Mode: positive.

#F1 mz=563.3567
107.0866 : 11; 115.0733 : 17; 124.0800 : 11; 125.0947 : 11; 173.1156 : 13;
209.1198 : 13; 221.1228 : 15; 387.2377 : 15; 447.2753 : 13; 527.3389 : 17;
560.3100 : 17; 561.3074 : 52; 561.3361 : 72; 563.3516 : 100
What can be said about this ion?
Tentative composition C30H52NaO8+. A better scan would help confirm this. Elutes at 4.3 min.

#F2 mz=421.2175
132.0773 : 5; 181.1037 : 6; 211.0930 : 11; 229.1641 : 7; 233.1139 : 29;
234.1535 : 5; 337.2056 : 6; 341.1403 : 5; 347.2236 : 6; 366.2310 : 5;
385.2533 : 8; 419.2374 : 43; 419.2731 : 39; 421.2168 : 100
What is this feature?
Tentative composition C21H34NaO7+. A better scan would help confirm this. Elutes at 4.4 min.

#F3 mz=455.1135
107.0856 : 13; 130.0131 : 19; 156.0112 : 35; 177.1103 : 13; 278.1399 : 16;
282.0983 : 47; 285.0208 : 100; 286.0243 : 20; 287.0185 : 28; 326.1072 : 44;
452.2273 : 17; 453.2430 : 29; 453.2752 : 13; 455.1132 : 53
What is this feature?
Ion C19H24ClN4O5S+, likely [M+H]+ of C19H23ClN4O5S; structure open. A better scan would help confirm this. Elutes at 4.4 min.
Possible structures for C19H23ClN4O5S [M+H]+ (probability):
  O=C(O)CCCCCCCC(=O)Nc1ccc(S(=O)(=O)Nc2ccc(Cl)nn2)cc1 (in silico): 13%
  none of these: 87%
Peak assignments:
  455.1132: C19H24ClN4O5S+ precursor
  326.1072: C15H21ClN3OS+ (C4H3NO4 lost)
  285.0208: C10H10ClN4O2S+ (C9H14O3 lost)
  156.0112: C6H6NO2S+
  130.0131: C4H4NO4+
  107.0856: C8H11+

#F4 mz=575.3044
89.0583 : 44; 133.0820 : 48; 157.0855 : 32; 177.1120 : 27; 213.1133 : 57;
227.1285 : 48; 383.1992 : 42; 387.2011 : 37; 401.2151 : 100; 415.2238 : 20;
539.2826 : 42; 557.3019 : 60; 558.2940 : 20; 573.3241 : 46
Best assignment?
Tentative composition C28H47O12+. A better scan would help confirm this. Elutes at 4.7 min.

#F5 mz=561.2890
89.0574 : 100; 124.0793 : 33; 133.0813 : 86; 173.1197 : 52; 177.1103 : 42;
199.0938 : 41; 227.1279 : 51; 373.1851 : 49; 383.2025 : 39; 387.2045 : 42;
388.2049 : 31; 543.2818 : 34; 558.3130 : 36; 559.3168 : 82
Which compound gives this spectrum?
No confident match or formula. Elutes at 4.5 min.

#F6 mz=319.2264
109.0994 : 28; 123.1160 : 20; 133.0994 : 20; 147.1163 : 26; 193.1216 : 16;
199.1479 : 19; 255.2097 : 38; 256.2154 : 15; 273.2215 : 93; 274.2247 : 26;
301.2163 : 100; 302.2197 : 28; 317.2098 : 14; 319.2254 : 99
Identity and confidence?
Ion C20H31O3+, likely [M+H]+ of C20H30O3; structure open. Class: Prenol lipids. Elutes at 4.6 min.
Possible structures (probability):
  Isosteviol, CC12CCC3C(CCC4C(C)(C(=O)O)CCCC34C)(CC1=O)C2 as [M+H]+: 12%
  Steviol, C=C1CC23CCC4C(C)(C(=O)O)CCCC4(C)C2CCC1(O)C3 as [M+H]+: 9%
  C=C1CCC2C(C)(C(=O)O)CCCC2(C)C1CCC(=CCO)CO as [M+H-H2O]+: 7%
  CC(C)C1=CC2(O)CCC3C(C)(C)CCCC34C(=O)OC24CC1 as [M+H]+: 5%
  none of these: 67%
Peak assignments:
  319.2254: C20H31O3+ precursor
  301.2163: C20H29O2+ (H2O lost)
  273.2215: C19H29O+ (CH2O2 lost)
  255.2097: C19H27+ (CH2O2 + H2O lost)
  199.1479: C15H19+ (C5H12O3 lost)
  193.1216: C12H17O2+ (C8H14O lost)
  147.1163: C11H15+ (C9H16O3 lost)
  123.1160: C9H15+ (C11H16O3 lost)

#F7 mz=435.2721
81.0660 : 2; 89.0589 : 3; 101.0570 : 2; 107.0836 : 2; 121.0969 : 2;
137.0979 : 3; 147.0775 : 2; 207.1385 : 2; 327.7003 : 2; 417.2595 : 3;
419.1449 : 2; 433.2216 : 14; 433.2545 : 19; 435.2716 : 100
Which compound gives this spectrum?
Tentative composition C23H40NaO6+. A better scan would help confirm this. Elutes at 4.4 min.

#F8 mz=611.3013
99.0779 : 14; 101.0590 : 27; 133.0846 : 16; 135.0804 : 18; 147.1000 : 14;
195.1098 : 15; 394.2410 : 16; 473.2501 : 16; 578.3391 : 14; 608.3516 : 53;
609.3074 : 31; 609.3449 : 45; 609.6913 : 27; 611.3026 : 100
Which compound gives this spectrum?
Low-mass fragments fit 135.0804 C9H11O+. Elutes at 4.5 min.

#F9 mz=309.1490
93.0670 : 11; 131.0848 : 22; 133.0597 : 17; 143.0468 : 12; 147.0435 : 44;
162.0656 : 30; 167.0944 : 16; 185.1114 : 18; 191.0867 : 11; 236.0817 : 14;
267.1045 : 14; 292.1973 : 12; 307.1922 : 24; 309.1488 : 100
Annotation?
The ion is C20H21O3+. A better scan would help confirm this. Elutes at 4.6 min.

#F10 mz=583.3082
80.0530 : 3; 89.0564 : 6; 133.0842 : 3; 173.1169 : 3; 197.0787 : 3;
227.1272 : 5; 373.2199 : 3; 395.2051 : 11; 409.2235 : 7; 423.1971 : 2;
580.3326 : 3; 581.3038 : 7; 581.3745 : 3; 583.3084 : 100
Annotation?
The ion is C28H48NaO11+. This ion alone may not settle the call. Elutes at 4.8 min.

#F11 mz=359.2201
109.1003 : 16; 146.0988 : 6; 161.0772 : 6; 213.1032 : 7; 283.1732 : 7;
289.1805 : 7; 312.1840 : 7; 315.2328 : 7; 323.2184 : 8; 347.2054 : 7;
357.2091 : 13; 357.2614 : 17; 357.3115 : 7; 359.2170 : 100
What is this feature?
Tentative composition C20H32NaO4+. A better scan would help confirm this. Elutes at 4.6 min.

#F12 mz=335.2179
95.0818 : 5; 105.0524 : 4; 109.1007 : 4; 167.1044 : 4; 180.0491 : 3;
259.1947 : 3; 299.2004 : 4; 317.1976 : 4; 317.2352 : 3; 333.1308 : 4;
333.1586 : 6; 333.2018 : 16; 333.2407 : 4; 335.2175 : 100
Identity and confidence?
Tentative composition C18H32NaO4+. A better scan would help confirm this. Elutes at 4.5 min.

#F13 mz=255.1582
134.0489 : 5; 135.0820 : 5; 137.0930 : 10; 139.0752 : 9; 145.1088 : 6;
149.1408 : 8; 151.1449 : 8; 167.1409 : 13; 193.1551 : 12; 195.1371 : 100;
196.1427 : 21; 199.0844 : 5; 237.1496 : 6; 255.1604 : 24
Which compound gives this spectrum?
Ion C14H23O4+, likely [M+H]+ of C14H22O4; structure open. A better scan would help confirm this. Elutes at 4.3 min.
Peak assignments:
  255.1604: C14H23O4+ precursor
  195.1371: C12H19O2+ (C2H4O2 lost)
  139.0752: C8H11O2+ (C6H12O2 lost)

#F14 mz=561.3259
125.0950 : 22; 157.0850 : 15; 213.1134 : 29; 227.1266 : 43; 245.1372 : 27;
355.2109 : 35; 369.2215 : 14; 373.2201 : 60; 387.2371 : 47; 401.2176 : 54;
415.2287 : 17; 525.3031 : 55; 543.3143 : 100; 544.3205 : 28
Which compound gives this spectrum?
Tentative composition C28H49O11+. Elutes at 4.8 min.
Peak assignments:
  543.3143: C28H47O10+ (H2O lost)
  525.3031: C28H45O9+ (2 H2O lost)
  401.2176: C20H33O8+ (C8H16O3 lost)
  387.2371: C20H35O7+ (C8H14O4 lost)
  373.2201: C19H33O7+ (C9H16O4 lost)
  355.2109: C19H31O6+
  245.1372: C12H21O5+
  227.1266: C12H19O4+
  157.0850: C8H13O3+
  125.0950: C8H13O+

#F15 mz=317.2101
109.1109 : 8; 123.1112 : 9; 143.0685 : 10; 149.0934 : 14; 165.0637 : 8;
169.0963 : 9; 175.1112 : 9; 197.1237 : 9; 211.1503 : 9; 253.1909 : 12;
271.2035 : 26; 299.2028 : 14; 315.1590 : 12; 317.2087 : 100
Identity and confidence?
The ion is C20H29O3+. A better scan would help confirm this. Elutes at 4.3 min.

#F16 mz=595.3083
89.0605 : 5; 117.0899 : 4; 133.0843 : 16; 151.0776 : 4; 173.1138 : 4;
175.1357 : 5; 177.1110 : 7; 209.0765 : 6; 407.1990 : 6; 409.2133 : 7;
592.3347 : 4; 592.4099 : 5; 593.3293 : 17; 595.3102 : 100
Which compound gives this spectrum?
The ion is C29H48NaO11+. This ion alone may not settle the call. Elutes at 4.8 min.

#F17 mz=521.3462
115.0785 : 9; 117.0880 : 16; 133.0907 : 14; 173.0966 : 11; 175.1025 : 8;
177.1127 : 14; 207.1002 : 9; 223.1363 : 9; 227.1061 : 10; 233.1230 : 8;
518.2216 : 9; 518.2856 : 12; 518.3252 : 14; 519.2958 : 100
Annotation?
Tentative composition C30H49O7+. Elutes at 4.2 min.

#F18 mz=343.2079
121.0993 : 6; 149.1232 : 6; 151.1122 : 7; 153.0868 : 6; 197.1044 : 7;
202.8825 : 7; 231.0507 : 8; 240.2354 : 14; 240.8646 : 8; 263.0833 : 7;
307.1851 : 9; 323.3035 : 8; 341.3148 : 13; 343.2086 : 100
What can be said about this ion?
Tentative composition C16H32NaO6+. This ion alone may not settle the call. Elutes at 4.7 min.

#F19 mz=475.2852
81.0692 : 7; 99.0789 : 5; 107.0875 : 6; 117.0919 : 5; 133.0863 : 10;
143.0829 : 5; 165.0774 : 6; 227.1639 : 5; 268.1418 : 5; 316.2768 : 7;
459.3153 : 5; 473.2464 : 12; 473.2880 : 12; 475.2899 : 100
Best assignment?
Low-mass fragments fit 133.0863 C6H13O3+, 81.0692 C6H9+. Possible markers: 133.0863 (polyethylene glycol unit). Elutes at 4.8 min.

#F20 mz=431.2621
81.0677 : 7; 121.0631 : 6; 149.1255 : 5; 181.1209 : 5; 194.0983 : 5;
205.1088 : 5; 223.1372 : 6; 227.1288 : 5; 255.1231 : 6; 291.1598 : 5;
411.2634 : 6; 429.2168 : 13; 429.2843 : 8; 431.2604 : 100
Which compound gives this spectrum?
Tentative composition C20H40NaO8+. This ion alone may not settle the call. Elutes at 4.7 min.

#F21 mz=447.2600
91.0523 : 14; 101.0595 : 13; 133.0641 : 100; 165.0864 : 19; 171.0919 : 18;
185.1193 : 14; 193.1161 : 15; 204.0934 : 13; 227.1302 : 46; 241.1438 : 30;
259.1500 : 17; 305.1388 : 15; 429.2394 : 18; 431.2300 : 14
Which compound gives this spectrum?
Tentative composition C23H35N4O5+. A better scan would help confirm this. Elutes at 4.4 min.
Possible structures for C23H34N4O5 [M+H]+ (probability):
  CC(C)(C)c1ccnc(NC2COC3C(NC(=O)CC4(CC(=O)O)CCCC4)COC23)n1: 24%
  none of these: 76%
Peak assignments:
  305.1388: C17H21O5+ (C6H14N4 lost)
  227.1302: C15H17NO+•
  204.0934: C16H12+•
  185.1193: C13H15N+•
  171.0919: C11H11N2+
  165.0864: C5H13N2O4+
  133.0641: C9H9O+
  101.0595: C5H9O2+

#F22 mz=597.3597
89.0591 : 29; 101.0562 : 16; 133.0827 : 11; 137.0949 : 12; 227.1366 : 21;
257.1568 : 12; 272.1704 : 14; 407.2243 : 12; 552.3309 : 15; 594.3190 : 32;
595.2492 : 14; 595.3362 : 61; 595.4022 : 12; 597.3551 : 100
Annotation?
Low-mass fragments fit 89.0591 C4H9O2+. Possible markers: 89.0591 (polyethylene glycol unit). Elutes at 4.7 min.

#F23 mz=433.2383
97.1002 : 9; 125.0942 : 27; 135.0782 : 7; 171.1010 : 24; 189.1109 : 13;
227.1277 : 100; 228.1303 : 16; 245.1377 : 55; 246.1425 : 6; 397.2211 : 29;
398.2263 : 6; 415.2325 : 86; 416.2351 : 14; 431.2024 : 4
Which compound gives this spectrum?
Low-mass fragments fit 171.1010 C9H15O3+, 97.1002 C7H13+. Elutes at 4.2 min.

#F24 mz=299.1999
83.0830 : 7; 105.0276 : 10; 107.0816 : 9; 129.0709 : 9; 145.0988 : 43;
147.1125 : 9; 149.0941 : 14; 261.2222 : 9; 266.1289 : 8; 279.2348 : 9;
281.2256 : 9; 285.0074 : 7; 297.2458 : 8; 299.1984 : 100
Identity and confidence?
The ion is C20H27O2+. A better scan would help confirm this. Elutes at 4.7 min.

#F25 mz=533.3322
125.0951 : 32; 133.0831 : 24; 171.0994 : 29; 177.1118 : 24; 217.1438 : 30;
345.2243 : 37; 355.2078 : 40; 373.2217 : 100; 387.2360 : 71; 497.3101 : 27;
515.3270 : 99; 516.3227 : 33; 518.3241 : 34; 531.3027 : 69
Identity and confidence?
Tentative composition C27H49O10+. The call may need more than this one scan. Elutes at 4.7 min.

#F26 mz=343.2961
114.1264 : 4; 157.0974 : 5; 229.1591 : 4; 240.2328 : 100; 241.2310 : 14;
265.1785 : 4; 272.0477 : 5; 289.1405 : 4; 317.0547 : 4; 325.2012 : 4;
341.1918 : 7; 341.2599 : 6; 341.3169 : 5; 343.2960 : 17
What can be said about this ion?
Tentative composition C19H39N2O3+. Elutes at 4.6 min.

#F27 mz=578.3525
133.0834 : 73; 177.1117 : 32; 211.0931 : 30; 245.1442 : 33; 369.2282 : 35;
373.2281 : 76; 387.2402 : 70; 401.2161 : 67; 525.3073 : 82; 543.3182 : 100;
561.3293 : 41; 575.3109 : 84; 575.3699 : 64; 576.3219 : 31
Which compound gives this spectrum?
The ion is C28H52NO11+. A better scan would help confirm this. Elutes at 4.8 min.

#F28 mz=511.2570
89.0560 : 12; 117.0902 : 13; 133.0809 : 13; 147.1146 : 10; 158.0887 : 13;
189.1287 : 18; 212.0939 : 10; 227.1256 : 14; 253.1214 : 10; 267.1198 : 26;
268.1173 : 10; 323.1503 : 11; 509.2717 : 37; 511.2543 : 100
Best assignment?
No annotation. Elutes at 4.2 min.

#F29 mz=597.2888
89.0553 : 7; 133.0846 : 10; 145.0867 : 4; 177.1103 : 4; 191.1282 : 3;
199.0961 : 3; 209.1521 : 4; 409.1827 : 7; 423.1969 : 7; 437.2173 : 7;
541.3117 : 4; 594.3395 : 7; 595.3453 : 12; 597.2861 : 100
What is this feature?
Tentative composition C28H46NaO12+. A better scan would help confirm this. Elutes at 4.7 min.
